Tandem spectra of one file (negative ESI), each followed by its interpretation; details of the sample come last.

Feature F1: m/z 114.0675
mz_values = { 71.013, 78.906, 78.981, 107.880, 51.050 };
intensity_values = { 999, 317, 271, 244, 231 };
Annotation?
Best ion formula, uncertain: C4H8N3O-. Elutes at 4.6 min.

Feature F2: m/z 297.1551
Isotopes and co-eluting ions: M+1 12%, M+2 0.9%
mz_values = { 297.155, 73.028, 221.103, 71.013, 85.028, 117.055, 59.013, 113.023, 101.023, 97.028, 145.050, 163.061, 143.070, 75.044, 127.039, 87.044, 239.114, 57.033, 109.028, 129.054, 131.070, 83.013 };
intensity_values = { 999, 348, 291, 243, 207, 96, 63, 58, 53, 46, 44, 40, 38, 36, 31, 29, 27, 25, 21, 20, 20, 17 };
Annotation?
Small ions: 117.055 C5H9O3-, 75.044 C3H7O2-. Elutes at 5.1 min.

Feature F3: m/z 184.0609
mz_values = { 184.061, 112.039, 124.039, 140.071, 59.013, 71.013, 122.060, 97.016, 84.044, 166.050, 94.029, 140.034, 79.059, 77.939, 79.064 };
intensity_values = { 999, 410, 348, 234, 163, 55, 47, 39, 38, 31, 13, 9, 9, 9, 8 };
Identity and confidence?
Precursor loses CO2 to 140.071, C2H4O2 to 124.039. Elutes at 6.0 min.

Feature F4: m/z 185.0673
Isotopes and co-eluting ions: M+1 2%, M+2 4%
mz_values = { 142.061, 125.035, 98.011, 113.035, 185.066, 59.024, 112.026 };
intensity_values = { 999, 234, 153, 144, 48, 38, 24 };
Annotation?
Precursor loses HNCO to 142.061. Small ions: 142.061 C5H8N3O2-, 113.035 C4H5N2O2-. Ranked ion formulas (unconfirmed): C6H9N4O3- (score 0.26, explains 55%). Elutes at 6.0 min.

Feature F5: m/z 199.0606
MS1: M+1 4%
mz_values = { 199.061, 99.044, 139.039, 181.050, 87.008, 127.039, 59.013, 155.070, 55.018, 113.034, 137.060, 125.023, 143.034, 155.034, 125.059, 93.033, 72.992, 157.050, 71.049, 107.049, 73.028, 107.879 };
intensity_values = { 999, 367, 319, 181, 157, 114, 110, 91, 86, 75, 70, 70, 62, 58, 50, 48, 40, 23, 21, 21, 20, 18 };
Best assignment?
Best ion formula, uncertain: C9H11O5-. The call may need more than this one scan. Elutes at 6.0 min.

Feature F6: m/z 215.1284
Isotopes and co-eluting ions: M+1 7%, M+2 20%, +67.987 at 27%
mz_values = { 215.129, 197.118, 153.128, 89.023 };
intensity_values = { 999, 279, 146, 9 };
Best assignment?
[M-H]- of C11H20O4; a weak lead is Undecanedioic acid, O=C(O)CCCCCCCCCC(=O)O or something close to it. Elutes at 6.5 min.
Peaks: m/z 153.128 C10H17O- loss of CH2O3 | m/z 197.118 C11H17O3- loss of H2O | m/z 215.129 C11H19O4- (precursor)
Candidates for C11H20O4 [M-H]-, with the chance of each: 0.48 Undecanedioic acid, O=C(O)CCCCCCCCCC(=O)O | 0.52 other

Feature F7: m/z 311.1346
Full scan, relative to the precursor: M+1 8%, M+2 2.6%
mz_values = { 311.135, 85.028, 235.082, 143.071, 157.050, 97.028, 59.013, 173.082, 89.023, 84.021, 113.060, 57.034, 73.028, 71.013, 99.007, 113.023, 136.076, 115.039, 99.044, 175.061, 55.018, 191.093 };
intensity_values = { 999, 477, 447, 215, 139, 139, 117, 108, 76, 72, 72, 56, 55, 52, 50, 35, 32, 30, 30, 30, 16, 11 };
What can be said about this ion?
Best ion formula, uncertain: C12H23O9-. Elutes at 6.9 min.

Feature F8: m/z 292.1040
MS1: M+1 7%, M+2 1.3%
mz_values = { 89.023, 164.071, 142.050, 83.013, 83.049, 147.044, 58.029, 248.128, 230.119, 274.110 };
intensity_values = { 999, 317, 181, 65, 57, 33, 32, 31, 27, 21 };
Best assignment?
Precursor loses C8H13NO5 to 89.023. Elutes at 7.4 min.

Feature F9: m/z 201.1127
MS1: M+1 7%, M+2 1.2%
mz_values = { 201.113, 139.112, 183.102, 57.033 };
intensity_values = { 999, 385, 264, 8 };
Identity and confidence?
Likely Sebacic acid, O=C(O)CCCCCCCCC(=O)O (C10H18O4, [M-H]-). Class: Fatty Acyls. Elutes at 7.5 min.
Peaks: m/z 139.112 C9H15O- loss of CH2O3 | m/z 183.102 C10H15O3- loss of H2O | m/z 201.113 C10H17O4- (precursor)
Candidates for C10H18O4 [M-H]-, with the chance of each: 0.82 Sebacic acid, O=C(O)CCCCCCCCC(=O)O | 0.18 other

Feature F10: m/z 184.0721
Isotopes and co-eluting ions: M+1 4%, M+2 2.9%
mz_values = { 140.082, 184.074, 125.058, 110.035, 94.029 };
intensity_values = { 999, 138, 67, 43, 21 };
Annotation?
Precursor loses CO2 to 140.082. Ranked ion formulas (unconfirmed): C7H10N3O3- (score 0.60, explains 60%). The first would be C7H11N3O3 as [M-H]-. Elutes at 7.5 min.

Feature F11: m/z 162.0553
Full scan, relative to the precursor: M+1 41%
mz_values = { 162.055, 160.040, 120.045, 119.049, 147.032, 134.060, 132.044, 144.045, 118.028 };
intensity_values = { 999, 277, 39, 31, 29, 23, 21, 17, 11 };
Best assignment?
Precursor loses C2H2O to 120.045, HNCO to 119.049. Elutes at 7.9 min.

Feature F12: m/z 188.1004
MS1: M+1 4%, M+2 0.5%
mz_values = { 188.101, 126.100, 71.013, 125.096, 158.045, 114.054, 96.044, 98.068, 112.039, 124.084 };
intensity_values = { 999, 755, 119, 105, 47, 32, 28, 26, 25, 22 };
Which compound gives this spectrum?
Best ion formula, uncertain: C9H15O4-. What was isolated is the M+1 isotope of that ion. Elutes at 8.6 min.

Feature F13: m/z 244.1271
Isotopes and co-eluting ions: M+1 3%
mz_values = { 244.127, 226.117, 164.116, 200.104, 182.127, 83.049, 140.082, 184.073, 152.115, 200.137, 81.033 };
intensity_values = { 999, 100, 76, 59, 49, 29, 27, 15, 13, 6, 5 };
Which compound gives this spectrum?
Best ion formula, uncertain: C12H19O5-. What was isolated is the M+1 isotope of that ion. Elutes at 9.5 min.

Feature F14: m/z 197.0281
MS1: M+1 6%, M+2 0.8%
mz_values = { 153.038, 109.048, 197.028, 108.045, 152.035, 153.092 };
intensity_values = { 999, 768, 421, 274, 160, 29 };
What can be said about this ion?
Best ion formula, uncertain: C8H6NO5-. What was isolated is the M+1 isotope of that ion. Elutes at 10.4 min.

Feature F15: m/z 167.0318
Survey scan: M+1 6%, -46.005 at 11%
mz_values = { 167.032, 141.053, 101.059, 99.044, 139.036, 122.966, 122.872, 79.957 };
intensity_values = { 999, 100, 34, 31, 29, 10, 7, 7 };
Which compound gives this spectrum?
Best ion formula, uncertain: C6H8NaO4-. This ion alone may not settle the call. Elutes at 11.4 min.

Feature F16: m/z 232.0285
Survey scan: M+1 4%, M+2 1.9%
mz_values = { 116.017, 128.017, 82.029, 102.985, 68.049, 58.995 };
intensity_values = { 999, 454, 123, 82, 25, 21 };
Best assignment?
Ranked ion formulas (unconfirmed): C8H10NO5S- (score 0.76, explains 75%). The first would be C8H11NO5S as [M-H]-. Under C8H10NO5S-: main product ions: 128.017 C5H6NOS-, 116.017 C4H6NOS-, 102.985 C3H3O2S-. Elutes at 12.7 min.

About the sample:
Sample origin: Homo sapiens
MS platform: Thermo Q Exactive HF hybrid Orbitrap
Preparation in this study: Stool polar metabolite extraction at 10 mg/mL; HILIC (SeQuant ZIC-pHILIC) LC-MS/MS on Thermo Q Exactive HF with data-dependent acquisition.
Clinical group: peanut allergic
Material: feces
Run details: chromatography: HILIC; SeQuant ZIC-pHILIC (150 x 2.1 mm,5um); allergic infant: Allergic 8 yrs
Dataset: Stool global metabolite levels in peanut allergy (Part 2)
